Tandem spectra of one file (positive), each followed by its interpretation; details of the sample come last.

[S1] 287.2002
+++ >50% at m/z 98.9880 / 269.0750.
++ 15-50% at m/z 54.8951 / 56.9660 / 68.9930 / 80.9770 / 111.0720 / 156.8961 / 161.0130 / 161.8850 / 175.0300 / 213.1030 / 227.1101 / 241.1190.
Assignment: No confident match or formula. Retention 13.7 min.

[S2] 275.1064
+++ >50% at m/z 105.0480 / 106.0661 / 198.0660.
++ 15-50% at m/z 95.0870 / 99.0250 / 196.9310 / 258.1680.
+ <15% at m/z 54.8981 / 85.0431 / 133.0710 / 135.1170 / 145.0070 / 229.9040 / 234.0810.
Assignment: Ion formula C19H15O2+; adduct and structure open. A better scan would help confirm this. Some main peaks are unassigned, so the spectrum may be mixed. Retention 13.8 min.

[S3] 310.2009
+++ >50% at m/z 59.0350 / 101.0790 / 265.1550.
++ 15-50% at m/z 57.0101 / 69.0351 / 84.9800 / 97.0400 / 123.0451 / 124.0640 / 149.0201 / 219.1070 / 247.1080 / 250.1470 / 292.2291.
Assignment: Tentative composition C17H28NO4+. A better scan would help confirm this. Some main peaks are unassigned, so the spectrum may be mixed. Retention 13.6 min.

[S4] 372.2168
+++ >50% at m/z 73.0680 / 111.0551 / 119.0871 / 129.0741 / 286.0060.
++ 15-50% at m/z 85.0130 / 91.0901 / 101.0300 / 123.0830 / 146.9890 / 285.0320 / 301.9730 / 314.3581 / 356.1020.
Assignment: Unknown. Retention 13.6 min.

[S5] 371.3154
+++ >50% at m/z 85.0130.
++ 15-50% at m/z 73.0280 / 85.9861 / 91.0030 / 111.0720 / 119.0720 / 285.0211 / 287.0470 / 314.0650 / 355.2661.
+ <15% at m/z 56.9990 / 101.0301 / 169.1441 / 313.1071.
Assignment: Tentative composition C22H43O4+. Some main peaks are unassigned, so the spectrum may be mixed. Retention 13.7 min.

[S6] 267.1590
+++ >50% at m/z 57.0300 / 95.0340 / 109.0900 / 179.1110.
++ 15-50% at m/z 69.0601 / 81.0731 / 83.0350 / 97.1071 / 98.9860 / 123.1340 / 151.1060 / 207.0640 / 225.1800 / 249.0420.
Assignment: Tentative composition C15H23O4+. Some main peaks are unassigned, so the spectrum may be mixed. Retention 13.7 min.

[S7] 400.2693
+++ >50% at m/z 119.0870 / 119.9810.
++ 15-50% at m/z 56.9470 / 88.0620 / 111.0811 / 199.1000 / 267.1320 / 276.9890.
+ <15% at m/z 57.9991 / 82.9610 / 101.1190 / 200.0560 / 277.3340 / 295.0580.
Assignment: Tentative composition C21H38NO6+. Retention 13.6 min.

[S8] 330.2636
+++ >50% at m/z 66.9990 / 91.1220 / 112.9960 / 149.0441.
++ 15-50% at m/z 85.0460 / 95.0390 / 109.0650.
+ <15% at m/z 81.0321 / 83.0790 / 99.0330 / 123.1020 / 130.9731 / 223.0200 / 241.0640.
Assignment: Tentative composition C18H36NO4+. Some main peaks are unassigned, so the spectrum may be mixed. Retention 13.6 min.

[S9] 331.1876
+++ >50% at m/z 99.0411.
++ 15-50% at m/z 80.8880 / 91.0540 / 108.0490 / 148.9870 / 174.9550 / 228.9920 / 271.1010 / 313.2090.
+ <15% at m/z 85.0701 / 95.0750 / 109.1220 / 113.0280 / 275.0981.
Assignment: Tentative composition C18H28NaO4+. Retention 13.6 min.

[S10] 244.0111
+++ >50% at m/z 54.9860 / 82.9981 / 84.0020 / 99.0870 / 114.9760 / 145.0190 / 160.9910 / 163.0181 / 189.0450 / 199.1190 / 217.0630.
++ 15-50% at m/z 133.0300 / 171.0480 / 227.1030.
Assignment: No confident match or formula. Retention 13.6 min.

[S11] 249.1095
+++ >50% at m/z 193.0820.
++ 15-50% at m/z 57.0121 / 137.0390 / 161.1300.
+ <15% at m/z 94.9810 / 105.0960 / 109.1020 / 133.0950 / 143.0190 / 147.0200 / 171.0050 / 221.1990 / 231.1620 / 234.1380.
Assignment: Tentative composition C12H18NaO4+. Retention 13.6 min.
Peak assignments: 193.0820 C9H14NaO3+ loss of C3H4O

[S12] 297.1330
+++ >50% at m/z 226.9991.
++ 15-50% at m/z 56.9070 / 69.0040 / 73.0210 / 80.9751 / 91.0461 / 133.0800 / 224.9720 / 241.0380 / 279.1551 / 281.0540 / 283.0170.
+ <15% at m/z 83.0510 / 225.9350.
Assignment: Unknown. Retention 13.6 min.

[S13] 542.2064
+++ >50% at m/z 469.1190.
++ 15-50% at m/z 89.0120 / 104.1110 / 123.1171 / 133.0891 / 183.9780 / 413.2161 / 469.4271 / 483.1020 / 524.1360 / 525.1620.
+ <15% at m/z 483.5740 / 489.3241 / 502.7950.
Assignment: Unknown. Retention 13.7 min.

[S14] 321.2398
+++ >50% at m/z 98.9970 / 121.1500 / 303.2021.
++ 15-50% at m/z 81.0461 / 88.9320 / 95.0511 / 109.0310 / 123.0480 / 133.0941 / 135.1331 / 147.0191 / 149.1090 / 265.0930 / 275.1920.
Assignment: Unassigned. Retention 13.6 min.

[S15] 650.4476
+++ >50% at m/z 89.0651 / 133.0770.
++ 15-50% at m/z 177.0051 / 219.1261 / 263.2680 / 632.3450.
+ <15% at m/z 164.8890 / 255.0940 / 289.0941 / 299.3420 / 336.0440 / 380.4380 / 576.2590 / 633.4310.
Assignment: Tentative composition C33H64NO11+. A better scan would help confirm this. Some main peaks are unassigned, so the spectrum may be mixed. Retention 13.8 min.

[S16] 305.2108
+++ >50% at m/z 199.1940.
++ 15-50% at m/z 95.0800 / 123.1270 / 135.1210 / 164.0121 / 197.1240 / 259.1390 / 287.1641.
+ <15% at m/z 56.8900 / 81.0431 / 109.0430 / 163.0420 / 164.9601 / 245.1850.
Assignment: Unassigned. Retention 13.6 min.

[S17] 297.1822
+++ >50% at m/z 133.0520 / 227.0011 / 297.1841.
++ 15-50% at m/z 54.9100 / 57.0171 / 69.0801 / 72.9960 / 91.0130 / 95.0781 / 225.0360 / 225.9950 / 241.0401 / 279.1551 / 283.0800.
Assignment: Unknown. Retention 13.6 min.

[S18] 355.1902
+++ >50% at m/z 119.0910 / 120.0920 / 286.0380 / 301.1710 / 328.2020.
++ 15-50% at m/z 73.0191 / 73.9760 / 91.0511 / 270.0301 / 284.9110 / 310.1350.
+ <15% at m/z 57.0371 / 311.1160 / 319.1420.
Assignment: Reads as siloxane background ion. A better scan would help confirm this. Retention 13.6 min.

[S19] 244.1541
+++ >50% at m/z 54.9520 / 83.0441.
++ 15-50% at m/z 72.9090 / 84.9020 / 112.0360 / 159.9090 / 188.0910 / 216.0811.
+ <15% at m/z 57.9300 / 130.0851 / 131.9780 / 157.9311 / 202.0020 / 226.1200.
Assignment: Tentative composition C12H22NO4+. Another ion of the same compound would help confirm this. Some main peaks are unassigned, so the spectrum may be mixed. Retention 13.6 min.

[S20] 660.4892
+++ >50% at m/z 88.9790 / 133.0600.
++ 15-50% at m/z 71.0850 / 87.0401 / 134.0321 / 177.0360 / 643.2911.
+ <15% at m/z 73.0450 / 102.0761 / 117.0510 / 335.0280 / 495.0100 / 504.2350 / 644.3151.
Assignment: Unassigned. Retention 13.7 min.

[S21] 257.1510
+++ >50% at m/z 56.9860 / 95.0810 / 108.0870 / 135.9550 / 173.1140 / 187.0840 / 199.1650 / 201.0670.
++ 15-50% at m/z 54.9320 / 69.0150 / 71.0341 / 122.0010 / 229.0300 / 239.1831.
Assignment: Unknown. Retention 13.7 min.

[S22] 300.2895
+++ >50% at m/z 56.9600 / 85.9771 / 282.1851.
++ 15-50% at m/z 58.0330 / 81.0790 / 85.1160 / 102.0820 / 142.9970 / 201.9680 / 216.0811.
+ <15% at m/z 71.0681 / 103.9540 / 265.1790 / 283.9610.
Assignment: Tentative composition C18H38NO2+. Some main peaks are unassigned, so the spectrum may be mixed. Retention 13.6 min.

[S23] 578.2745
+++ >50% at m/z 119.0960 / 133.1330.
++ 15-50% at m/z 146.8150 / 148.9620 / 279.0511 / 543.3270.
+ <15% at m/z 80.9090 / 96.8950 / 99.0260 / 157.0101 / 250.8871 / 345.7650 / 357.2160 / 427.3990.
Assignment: Unassigned. Retention 13.6 min.

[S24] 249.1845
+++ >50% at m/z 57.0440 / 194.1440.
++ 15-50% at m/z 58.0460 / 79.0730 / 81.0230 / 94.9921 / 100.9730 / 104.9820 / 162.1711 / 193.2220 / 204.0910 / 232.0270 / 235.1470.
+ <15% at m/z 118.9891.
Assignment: Unassigned. Retention 13.6 min.

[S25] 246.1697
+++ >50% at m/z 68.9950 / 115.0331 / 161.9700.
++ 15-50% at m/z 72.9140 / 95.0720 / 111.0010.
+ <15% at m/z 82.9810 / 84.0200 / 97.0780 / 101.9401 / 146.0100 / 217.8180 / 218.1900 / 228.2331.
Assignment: Tentative composition C12H24NO4+. A better scan would help confirm this. Some main peaks are unassigned, so the spectrum may be mixed. Retention 13.6 min.

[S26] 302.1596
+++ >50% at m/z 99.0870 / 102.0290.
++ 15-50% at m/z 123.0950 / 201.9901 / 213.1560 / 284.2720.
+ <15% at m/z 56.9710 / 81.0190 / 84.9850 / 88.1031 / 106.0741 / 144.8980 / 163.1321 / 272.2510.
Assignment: Ion formula C14H24NO6+; adduct and structure open. A better scan would help confirm this. Retention 13.6 min.

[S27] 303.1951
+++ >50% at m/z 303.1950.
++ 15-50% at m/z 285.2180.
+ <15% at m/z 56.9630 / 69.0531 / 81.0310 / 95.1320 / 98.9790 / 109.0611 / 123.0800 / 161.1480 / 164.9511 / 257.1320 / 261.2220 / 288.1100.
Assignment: Not annotated. Retention 13.6 min.

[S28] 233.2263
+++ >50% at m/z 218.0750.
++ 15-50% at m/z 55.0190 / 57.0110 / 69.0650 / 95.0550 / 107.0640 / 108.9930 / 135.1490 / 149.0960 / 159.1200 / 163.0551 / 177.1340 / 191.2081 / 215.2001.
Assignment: Unassigned. Retention 13.7 min.

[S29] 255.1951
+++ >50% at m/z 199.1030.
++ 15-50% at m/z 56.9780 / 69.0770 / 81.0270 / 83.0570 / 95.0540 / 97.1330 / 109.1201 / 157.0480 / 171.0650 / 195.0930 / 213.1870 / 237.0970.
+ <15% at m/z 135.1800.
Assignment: Tentative composition C15H27O3+. A better scan would help confirm this. Some main peaks are unassigned, so the spectrum may be mixed. Retention 13.7 min.

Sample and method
Species: Homo sapiens
MS platform: Orbitrap Eclipse
Run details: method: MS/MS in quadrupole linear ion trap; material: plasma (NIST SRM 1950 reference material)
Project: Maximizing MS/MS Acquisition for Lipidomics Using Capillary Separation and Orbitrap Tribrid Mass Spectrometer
Tags: lipidomics, nanoLC, tribrid instrument
